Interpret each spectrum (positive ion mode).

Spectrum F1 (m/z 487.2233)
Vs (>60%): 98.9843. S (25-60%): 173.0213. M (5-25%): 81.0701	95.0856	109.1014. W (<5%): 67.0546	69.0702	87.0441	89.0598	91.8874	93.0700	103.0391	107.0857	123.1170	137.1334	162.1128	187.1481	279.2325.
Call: Small ions: 109.1014 C8H13+, 95.0856 C7H11+, 81.0701 C6H9+. Retention 4.4 min.

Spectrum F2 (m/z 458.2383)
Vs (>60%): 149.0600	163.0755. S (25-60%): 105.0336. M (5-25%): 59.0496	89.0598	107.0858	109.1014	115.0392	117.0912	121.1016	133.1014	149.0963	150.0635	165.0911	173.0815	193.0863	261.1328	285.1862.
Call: Likely formula C22H32O9 ([M+NH4]+, ion C22H36NO9+). Retention 4.5 min.
Peaks: 59.0496 C3H7O+; 89.0598 C4H9O2+; 105.0336 C7H5O+; 107.0858 C8H11+; 109.1014 C8H13+; 115.0392 C5H7O3+; 117.0912 C6H13O2+; 121.1016 C9H13+; 133.1014 C10H13+; 149.0600 C9H9O2+; 149.0963 C10H13O+; 163.0755 C10H11O2+; 165.0911 C10H13O2+; 173.0815 C8H13O4+; 193.0863 C11H13O3+; 261.1328 C12H21O6+ (loss of C10H15NO3); 285.1862 C19H25O2+ (loss of C3H11NO7)

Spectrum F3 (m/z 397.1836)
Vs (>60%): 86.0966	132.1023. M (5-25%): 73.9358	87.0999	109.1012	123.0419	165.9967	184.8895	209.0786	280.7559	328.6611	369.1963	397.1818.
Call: Small ions: 132.1023 C6H14NO2+, 109.1012 C8H13+, 86.0966 C5H12N+. Often a marker: 86.0966 (leucine or isoleucine immonium); isomers are possible. Retention 7.0 min.

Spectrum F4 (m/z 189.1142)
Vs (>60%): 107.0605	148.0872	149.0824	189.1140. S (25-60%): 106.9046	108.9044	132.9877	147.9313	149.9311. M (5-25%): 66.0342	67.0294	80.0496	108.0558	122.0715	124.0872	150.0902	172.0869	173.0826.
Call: Ion formula probably C10H13N4+. Retention 7.1 min.
Peaks: 66.0342 C4H4N+ (loss of C6H9N3); 67.0294 C3H3N2+ (loss of C7H10N2); 80.0496 C5H6N+ (loss of C5H7N3); 107.0605 C6H7N2+ (loss of C4H6N2); 108.0558 C5H6N3+ (loss of C5H7N); 122.0715 C6H8N3+ (loss of C4H5N); 124.0872 C6H10N3+ (loss of C4H3N); 148.0872 C8H10N3+ (loss of C2H3N); 149.0824 C7H9N4+ (loss of C3H4); 150.0902 C7H10N4+•; 172.0869 C10H10N3+ (loss of NH3); 173.0826 C9H9N4+ (loss of CH4); 189.1140 C10H13N4+ (precursor)
